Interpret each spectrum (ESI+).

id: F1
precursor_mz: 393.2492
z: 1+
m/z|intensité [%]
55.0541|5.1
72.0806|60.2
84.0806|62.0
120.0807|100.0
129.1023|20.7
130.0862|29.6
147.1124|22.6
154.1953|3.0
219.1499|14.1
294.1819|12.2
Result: [M+H]+ of C20H32N4O4; a weak lead is valylphenylalanyllysine, CC(C)C(N)C(=O)NC(Cc1ccccc1)C(=O)NC(CCCCN)C(=O)O or something close to it. Retention time: 557 s. Collision energy 50.
Peak assignments: m/z 55.0541 C4H7+; m/z 72.0806 C4H10N+; m/z 84.0806 C5H10N+; m/z 120.0807 C8H10N+; m/z 129.1023 C6H13N2O+; m/z 130.0862 C6H12NO2+; m/z 147.1124 C6H15N2O2+; m/z 219.1499 C13H19N2O+
Ranked candidates for C20H32N4O4 [M+H]+: valylphenylalanyllysine, CC(C)C(N)C(=O)NC(Cc1ccccc1)C(=O)NC(CCCCN)C(=O)O, p=69%; none of these, p=31%

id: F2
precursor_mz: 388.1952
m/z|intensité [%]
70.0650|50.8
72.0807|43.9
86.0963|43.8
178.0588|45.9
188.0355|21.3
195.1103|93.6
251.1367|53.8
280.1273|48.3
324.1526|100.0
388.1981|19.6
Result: The ion is C17H27N5NaO4+. Another ion of the same compound would help confirm this. The spectrum may be mixed. Retention time: 556 s. Collision energy 50.
Peak assignments: m/z 70.0650 C4H8N+; m/z 72.0807 C4H10N+; m/z 86.0963 C5H12N+; m/z 178.0588 C6H9N3NaO2+; m/z 195.1103 C8H16N2NaO2+; m/z 251.1367 C11H20N2NaO3+; m/z 280.1273 C11H19N3NaO4+; m/z 388.1981 precursor

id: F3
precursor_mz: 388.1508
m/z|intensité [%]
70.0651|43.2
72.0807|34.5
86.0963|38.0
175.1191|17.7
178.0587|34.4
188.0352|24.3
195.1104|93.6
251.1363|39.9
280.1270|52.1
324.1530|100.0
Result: Ion C14H27N3NaO6S+, likely [M+Na]+ of C14H27N3O6S; structure open. Retention time: 555 s. Collision energy 50.
Peak assignments: m/z 70.0651 C4H8N+; m/z 72.0807 C4H10N+; m/z 86.0963 C5H12N+; m/z 178.0587 C6H9N3NaO2+; m/z 188.0352 C5H11NNaO3S+; m/z 195.1104 C8H16N2NaO2+; m/z 251.1363 C11H20N2NaO3+; m/z 280.1270 C11H19N3NaO4+; m/z 324.1530 C13H23N3NaO5+ (loss of CH4OS)

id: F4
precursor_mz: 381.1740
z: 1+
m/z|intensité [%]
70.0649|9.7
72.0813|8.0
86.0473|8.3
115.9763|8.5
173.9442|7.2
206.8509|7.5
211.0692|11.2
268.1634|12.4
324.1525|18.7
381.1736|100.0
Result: Tentative composition C15H26N4NaO6+. Another ion of the same compound would help confirm this. Retention time: 557 s. Collision energy 50.
Peak assignments: m/z 70.0649 C4H8N+; m/z 72.0813 C4H10N+; m/z 211.0692 C7H12N2NaO4+; m/z 268.1634 C11H23N3NaO3+; m/z 324.1525 C13H23N3NaO5+ (loss of C2H3NO); m/z 381.1736 precursor

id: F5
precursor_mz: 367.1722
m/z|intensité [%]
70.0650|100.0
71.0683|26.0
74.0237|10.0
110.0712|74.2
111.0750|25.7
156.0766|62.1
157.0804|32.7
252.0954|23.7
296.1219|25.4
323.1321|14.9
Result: Ion C14H28N3O6S+, likely [M+H]+ of C14H27N3O6S; structure open. Class: Polypeptides. The selected precursor is its M+1 isotope peak. The spectrum may be mixed. Retention time: 557 s. Collision energy 50.

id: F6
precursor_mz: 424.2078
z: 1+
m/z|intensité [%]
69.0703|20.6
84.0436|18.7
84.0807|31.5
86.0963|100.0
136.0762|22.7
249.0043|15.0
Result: [M+H]+ of C20H29N3O7; a weak lead is Ile-Glu-Tyr, CCC(C)C(N)C(=O)NC(CCC(=O)O)C(=O)NC(Cc1ccc(O)cc1)C(=O)O or something close to it. Retention time: 556 s. Collision energy 50.
Peak assignments: m/z 69.0703 C5H9+; m/z 84.0436 C4H6NO+; m/z 84.0807 C5H10N+; m/z 86.0963 C5H12N+; m/z 136.0762 C8H10NO+

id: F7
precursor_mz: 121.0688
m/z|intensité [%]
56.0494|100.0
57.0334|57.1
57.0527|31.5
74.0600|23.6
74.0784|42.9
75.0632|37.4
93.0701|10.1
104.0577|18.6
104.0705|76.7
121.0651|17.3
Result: The ion is C4H10NO3+. The selected precursor is its M+1 isotope peak. Retention time: 557 s. Collision energy 50.

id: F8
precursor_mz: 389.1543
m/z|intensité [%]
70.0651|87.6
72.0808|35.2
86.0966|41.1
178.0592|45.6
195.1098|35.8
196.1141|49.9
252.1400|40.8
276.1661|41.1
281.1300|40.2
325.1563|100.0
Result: Ion C14H27N3NaO6S+, likely [M+Na]+ of C14H27N3O6S; structure open. The selected precursor is its M+1 isotope peak. Retention time: 557 s. Collision energy 50.

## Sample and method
Acquired on: Thermo Orbitrap Exploris 240
Run type: pooled QC
Run details: material: Bacterial cells
Data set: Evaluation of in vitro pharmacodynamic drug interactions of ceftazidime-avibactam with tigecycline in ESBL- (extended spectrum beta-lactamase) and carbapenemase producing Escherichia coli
